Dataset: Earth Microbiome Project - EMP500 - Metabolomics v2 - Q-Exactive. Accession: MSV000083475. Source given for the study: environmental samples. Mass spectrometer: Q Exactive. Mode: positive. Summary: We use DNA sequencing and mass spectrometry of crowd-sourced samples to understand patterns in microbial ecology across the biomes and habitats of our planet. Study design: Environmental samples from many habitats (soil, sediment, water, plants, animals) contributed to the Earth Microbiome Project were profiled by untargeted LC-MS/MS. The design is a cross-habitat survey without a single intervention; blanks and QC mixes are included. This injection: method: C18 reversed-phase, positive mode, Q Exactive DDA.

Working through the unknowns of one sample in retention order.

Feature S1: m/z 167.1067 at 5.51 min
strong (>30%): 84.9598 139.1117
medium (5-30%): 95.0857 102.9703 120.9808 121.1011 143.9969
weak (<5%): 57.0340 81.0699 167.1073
Composition C10H15O2+; not identified further. Some main peaks are unassigned, so the spectrum may be mixed.

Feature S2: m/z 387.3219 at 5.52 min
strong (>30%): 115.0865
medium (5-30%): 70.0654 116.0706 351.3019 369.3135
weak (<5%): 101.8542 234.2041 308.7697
Tentatively 3-hydroxyhexadecanoyl ornithine, CCCCCCCCCCCCCC(O)CC(=O)NC(CCCN)C(=O)O or a related isomer (C21H42N2O4, [M+H]+). Likely class: Carboxylic acids and derivatives.
Annotated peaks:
- 116.0706 C5H10NO2+
- 115.0865 C5H11N2O+
- 70.0654 C4H8N+
Candidates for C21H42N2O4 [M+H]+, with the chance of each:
- 3-hydroxyhexadecanoyl ornithine, CCCCCCCCCCCCCC(O)CC(=O)NC(CCCN)C(=O)O: 56%
- something else: 44%

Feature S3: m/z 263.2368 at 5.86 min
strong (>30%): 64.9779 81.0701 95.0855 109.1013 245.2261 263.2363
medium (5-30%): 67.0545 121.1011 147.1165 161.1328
Composition C18H31O+; not identified further. Likely class: Fatty Acyls.
Annotated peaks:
- 263.2363 precursor
- 245.2261 C18H29+
- 161.1328 C12H17+
- 147.1165 C11H15+
- 121.1011 C9H13+
- 109.1013 C8H13+
- 95.0855 C7H11+
- 81.0701 C6H9+
- 67.0545 C5H7+

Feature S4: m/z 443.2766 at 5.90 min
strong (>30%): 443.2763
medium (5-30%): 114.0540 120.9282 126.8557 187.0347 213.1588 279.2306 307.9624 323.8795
Ion formula probably C25H40NaO5+. This scan alone may not settle the call.

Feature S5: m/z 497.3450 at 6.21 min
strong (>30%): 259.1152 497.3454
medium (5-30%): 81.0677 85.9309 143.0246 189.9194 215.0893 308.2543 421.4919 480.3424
Ion formula probably C26H50NaO7+.
Annotated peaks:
- 497.3454 precursor
- 259.1152 C10H20NaO6+
- 215.0893 C8H16NaO5+
Candidates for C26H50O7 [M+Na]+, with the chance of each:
- CCCCCCCCCCCCCCCC(=O)OCCOCCOCCOCCC(=O)OC: 11%
- something else: 89%

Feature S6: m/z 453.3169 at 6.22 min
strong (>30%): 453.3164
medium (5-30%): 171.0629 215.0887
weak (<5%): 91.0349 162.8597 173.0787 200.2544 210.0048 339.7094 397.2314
Ion formula probably C24H46NaO6+. This scan alone may not settle the call.
Annotated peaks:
- 453.3164 precursor
- 215.0887 C8H16NaO5+
- 173.0787 C6H14NaO4+
- 171.0629 C6H12NaO4+
Candidates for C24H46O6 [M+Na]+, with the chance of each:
- Diglyceryl monooleate, CCCCCCCCC=CCCCCCCCC(=O)OCC(O)COCC(O)CO: 6%
- CCCCCCCCC=CCCCCCCCC(=O)OC(O)CCOCCC(O)O: 3%
- Sorbitan stearate, CCCCCCCCCCCCCCCCCC(=O)OCC(O)C1OCC(O)C1O: 3%
- something else: 88%

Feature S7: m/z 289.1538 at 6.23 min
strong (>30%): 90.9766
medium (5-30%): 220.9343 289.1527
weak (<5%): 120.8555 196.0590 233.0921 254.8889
Ion formula probably C12H27NaO4P+. Some main peaks are unassigned, so the spectrum may be mixed.

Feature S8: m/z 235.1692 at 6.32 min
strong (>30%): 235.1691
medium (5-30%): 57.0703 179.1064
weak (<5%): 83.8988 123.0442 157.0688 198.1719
Likely 3,5-Ditert-butyl-4-hydroxybenzaldehyde, CC(C)(C)c1cc(C=O)cc(C(C)(C)C)c1O (C15H22O2, [M+H]+).
Annotated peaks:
- 235.1691 precursor
- 179.1064 C11H15O2+ (piece *c1cc(C=O)cc(C(C)(C)C)c1O)
- 123.0442 C7H7O2+
- 57.0703 C4H9+ (piece *C(C)(C)C)
Candidates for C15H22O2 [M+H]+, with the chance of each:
- 3,5-Ditert-butyl-4-hydroxybenzaldehyde, CC(C)(C)c1cc(C=O)cc(C(C)(C)C)c1O: 88%
- 3,5-Di-tert-butylsalicylaldehyde, CC(C)(C)c1cc(C=O)c(O)c(C(C)(C)C)c1: 6%
- something else: 6%

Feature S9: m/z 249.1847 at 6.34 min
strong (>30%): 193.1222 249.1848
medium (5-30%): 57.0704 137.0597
Likely 3',5'-Bis(tert-butyl)-4'-hydroxyacetophenone, CC(=O)c1cc(C(C)(C)C)c(O)c(C(C)(C)C)c1 (C16H24O2, [M+H]+).
Annotated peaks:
- 249.1848 precursor
- 193.1222 C12H17O2+ (piece *c1cc(C(C)=O)cc(C(C)(C)C)c1O)
- 137.0597 C8H9O2+
- 57.0704 C4H9+ (piece *C(C)(C)C)
Candidates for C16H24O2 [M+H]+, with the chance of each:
- 3',5'-Bis(tert-butyl)-4'-hydroxyacetophenone, CC(=O)c1cc(C(C)(C)C)c(O)c(C(C)(C)C)c1: 76%
- 1-(3,5-ditert-butyl-2-hydroxyphenyl)ethanone, CC(=O)c1cc(C(C)(C)C)cc(C(C)(C)C)c1O: 3%
- 7-tert-butyl-2,2,8-trimethyl-3,4-dihydrochromen-6-ol, Cc1c2c(cc(O)c1C(C)(C)C)CCC(C)(C)O2: 3%
- something else: 18%

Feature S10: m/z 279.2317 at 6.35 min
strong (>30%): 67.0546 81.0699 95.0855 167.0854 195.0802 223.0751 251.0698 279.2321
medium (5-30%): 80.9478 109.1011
Composition C18H31O2+; not identified further. Some main peaks are unassigned, so the spectrum may be mixed.

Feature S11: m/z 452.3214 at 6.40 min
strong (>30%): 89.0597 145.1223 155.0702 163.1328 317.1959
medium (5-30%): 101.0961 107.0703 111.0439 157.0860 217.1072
Likely Bis[2-(2-butoxyethoxy)ethyl] hexandioate, CCCCOCCOCCOC(=O)CCCCC(=O)OCCOCCOCCCC (C22H42O8, [M+NH4]+).
Annotated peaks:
- 217.1072 C10H17O5+
- 163.1328 C8H19O3+ (piece *OCCOCCOCCCC)
- 157.0860 C8H13O3+
- 155.0702 C8H11O3+
- 145.1223 C8H17O2+ (piece *CCOCCOCCCC)
- 111.0439 C6H7O2+
- 107.0703 C4H11O3+
- 101.0961 C6H13O+ (piece *CCOCCCC)
- 89.0597 C4H9O2+
Candidates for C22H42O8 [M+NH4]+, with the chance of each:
- Bis[2-(2-butoxyethoxy)ethyl] hexandioate, CCCCOCCOCCOC(=O)CCCCC(=O)OCCOCCOCCCC: 71%
- bis[2-(2-butoxyethoxy)ethyl] 2-propylpropanedioate, CCCCOCCOCCOC(=O)C(CCC)C(=O)OCCOCCOCCCC: 3%
- something else: 26%

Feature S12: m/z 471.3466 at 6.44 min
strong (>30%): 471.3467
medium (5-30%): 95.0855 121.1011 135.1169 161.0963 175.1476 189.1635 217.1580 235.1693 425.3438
Likely enoxolone, CC1(C(=O)O)CCC2(C)CCC3(C)C(=CC(=O)C4C5(C)CCC(O)C(C)(C)C5CCC43C)C2C1 (C30H46O4, [M+H]+). Likely class: Prenol lipids.
Annotated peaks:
- 471.3467 precursor
- 235.1693 C15H23O2+
- 217.1580 C15H21O+
- 189.1635 C14H21+
- 175.1476 C13H19+
- 161.0963 C11H13O+
- 135.1169 C10H15+
- 121.1011 C9H13+
- 95.0855 C7H11+
Candidates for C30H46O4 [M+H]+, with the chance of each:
- enoxolone, CC1(C(=O)O)CCC2(C)CCC3(C)C(=CC(=O)C4C5(C)CCC(O)C(C)(C)C5CCC43C)C2C1: 81%
- something else: 19%

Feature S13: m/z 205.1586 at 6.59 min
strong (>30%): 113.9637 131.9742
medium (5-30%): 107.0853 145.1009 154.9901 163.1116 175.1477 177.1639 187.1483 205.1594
Composition C14H21O+; not identified further. This scan alone may not settle the call. Some main peaks are unassigned, so the spectrum may be mixed.

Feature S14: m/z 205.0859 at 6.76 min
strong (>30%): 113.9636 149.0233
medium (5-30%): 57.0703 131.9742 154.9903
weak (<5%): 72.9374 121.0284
Likely Monobutyl phthalate, CCCCOC(=O)c1ccccc1C(=O)O (C12H14O4, [M+H-H2O]+). Likely class: Benzene and substituted derivatives.
Annotated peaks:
- 149.0233 C8H5O3+ (piece *C(=O)c1ccccc1C(=O)O)
- 121.0284 C7H5O2+ (piece *c1ccccc1C(=O)O)
- 57.0703 C4H9+ (piece *CCCC)
Candidates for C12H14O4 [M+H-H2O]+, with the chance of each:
- Monobutyl phthalate, CCCCOC(=O)c1ccccc1C(=O)O: 74%
- something else: 26%

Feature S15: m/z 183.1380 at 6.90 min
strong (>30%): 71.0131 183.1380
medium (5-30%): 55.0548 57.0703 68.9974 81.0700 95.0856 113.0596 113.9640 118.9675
Ion C11H19O2+, likely [M+H]+ of C11H18O2; structure open.
Annotated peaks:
- 183.1380 precursor
- 113.0596 C6H9O2+
- 95.0856 C7H11+
- 81.0700 C6H9+
- 71.0131 C3H3O2+
- 68.9974 C3HO2+
- 57.0703 C4H9+
- 55.0548 C4H7+
Candidates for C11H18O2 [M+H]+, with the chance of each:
- 2-hexyl-2,3-dihydropyran-4-one, CCCCCCC1CC(=O)C=CO1: 13%
- 4-hexyl-3-hydroxycyclopent-2-en-1-one, CCCCCCC1CC(=O)C=C1O: 4%
- 2-methyl-2-pentyl-3H-pyran-4-one, CCCCCC1(C)CC(=O)C=CO1: 4%
- 3-methyl-2-pentyl-2,3-dihydropyran-4-one, CCCCCC1OC=CC(=O)C1C: 3%
- something else: 76%

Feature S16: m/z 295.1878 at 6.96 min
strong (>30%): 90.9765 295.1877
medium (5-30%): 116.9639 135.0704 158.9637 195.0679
Composition C15H28NaO4+; not identified further. This ion alone may not settle the call.

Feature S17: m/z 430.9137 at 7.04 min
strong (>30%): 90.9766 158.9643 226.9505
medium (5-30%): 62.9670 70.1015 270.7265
Probably not a sample metabolite as such: salt cluster ion, C6H6O12Na7+.

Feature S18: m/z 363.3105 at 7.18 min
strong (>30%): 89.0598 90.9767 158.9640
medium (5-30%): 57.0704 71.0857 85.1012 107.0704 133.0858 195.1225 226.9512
Tentatively 3,6,9,12-Tetraoxatetracosan-1-ol, CCCCCCCCCCCCOCCOCCOCCOCCO or a related isomer (C20H42O5, [M+H]+). Likely class: Organooxygen compounds.
Annotated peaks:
- 195.1225 C8H19O5+
- 107.0704 C4H11O3+
- 85.1012 C6H13+
- 71.0857 C5H11+
- 57.0704 C4H9+
Candidates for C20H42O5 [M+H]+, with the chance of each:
- 3,6,9,12-Tetraoxatetracosan-1-ol, CCCCCCCCCCCCOCCOCCOCCOCCO: 60%
- 2-[2-[2-[2-(3-methylundecoxy)ethoxy]ethoxy]ethoxy]ethanol, CCCCCCCCC(C)CCOCCOCCOCCOCCO: 4%
- 2-[2-[2-[2-(5-methylundecoxy)ethoxy]ethoxy]ethoxy]ethanol, CCCCCCC(C)CCCCOCCOCCOCCOCCO: 3%
- something else: 33%

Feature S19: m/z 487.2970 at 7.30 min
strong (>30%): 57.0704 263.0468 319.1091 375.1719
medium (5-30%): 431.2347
Tentatively CC(C)(C)c1cc2c(c(C(C)(C)C)c1)OP(=O)(O)Oc1c(cc(C(C)(C)C)cc1C(C)(C)C)C2 (C29H43O4P, [M+H]+). Likely class: Organic phosphoric acids and derivatives.
Annotated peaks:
- 431.2347 C25H36O4P+
- 375.1719 C21H28O4P+
- 319.1091 C17H20O4P+
- 263.0468 C13H12O4P+
- 57.0704 C4H9+
Candidates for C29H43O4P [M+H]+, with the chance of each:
- CC(C)(C)c1cc2c(c(C(C)(C)C)c1)OP(=O)(O)Oc1c(cc(C(C)(C)C)cc1C(C)(C)C)C2: 53%
- CC(C)(C)c1ccc2c(C(C)(C)C)c1Cc1c(C(C)(C)C)ccc(c1C(C)(C)C)OP(=O)(O)O2: 4%
- COP1(=O)Oc2c(cc(C(C)(C)C)cc2C(C)(C)C)-c2cc(C(C)(C)C)cc(C(C)(C)C)c2O1: 4%
- CC(C)(C)c1cc2c(c(C(C)(C)C)c1)Cc1c(cc(C(C)(C)C)cc1C(C)(C)C)OP(=O)(O)O2: 4%
- something else: 35%

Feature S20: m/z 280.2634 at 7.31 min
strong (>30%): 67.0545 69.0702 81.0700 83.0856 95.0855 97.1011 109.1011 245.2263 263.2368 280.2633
Composition C18H34NO+; not identified further. Likely class: Fatty Acyls.
Annotated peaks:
- 280.2633 precursor
- 263.2368 C18H31O+
- 245.2263 C18H29+
- 109.1011 C8H13+
- 97.1011 C7H13+
- 95.0855 C7H11+
- 83.0856 C6H11+
- 81.0700 C6H9+
- 69.0702 C5H9+
- 67.0545 C5H7+

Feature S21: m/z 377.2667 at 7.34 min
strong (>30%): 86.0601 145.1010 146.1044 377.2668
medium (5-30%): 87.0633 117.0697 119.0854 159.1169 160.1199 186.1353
Ion formula probably C21H38NaO4+. This ion alone may not settle the call.

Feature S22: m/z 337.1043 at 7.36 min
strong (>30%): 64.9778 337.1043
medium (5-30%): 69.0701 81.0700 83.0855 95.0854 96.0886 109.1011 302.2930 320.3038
Ion formula probably C18H18NaO5+.

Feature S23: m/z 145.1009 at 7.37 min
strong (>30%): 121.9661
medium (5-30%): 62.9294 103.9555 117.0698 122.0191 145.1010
Composition C11H13+; not identified further. This scan alone may not settle the call. Some main peaks are unassigned, so the spectrum may be mixed.

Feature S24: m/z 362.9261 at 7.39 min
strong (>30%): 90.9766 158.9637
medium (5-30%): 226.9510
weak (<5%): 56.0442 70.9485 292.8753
Probably not a sample metabolite as such: salt cluster ion, C5H5O10Na6+.

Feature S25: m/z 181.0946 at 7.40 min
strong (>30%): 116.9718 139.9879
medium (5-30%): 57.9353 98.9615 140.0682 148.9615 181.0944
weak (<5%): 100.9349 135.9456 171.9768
Ion formula probably C7H14N2NaO2+. Some main peaks are unassigned, so the spectrum may be mixed.

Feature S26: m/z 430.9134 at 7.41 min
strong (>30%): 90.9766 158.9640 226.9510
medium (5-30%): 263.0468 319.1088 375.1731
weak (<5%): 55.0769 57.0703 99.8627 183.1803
Probably not a sample metabolite as such: salt cluster ion, C6H6O12Na7+.

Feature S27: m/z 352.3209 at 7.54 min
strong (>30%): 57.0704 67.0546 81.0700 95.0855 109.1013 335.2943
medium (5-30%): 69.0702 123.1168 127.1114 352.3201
A weak lead: FA 22:3, C22H38O2, [M+NH4]+.
Annotated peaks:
- 352.3201 precursor
- 335.2943 C22H39O2+
- 127.1114 C8H15O+
- 123.1168 C9H15+
- 109.1013 C8H13+
- 95.0855 C7H11+
- 81.0700 C6H9+
- 69.0702 C5H9+
- 67.0546 C5H7+
- 57.0704 C4H9+

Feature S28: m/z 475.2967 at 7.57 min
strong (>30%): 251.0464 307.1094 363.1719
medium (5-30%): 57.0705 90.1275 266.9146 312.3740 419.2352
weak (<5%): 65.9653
Tentatively bis(2,4-ditert-butylphenyl) hydrogen phosphate, CC(C)(C)c1ccc(OP(=O)(O)Oc2ccc(C(C)(C)C)cc2C(C)(C)C)c(C(C)(C)C)c1 (C28H43O4P, [M+H]+). Likely class: Organic phosphoric acids and derivatives.
Annotated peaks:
- 419.2352 C24H36O4P+
- 363.1719 C20H28O4P+
- 307.1094 C16H20O4P+
- 251.0464 C12H12O4P+
- 57.0705 C4H9+
Candidates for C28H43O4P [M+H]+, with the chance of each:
- bis(2,4-ditert-butylphenyl) hydrogen phosphate, CC(C)(C)c1ccc(OP(=O)(O)Oc2ccc(C(C)(C)C)cc2C(C)(C)C)c(C(C)(C)C)c1: 58%
- something else: 42%

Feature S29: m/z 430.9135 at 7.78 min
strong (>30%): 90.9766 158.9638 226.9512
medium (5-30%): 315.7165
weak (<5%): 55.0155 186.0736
Probably not a sample metabolite as such: salt cluster ion, C6H6O12Na7+.

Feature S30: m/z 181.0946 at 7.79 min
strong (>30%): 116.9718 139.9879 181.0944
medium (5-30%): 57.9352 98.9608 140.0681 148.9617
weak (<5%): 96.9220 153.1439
Ion formula probably C7H14N2NaO2+. Some main peaks are unassigned, so the spectrum may be mixed.
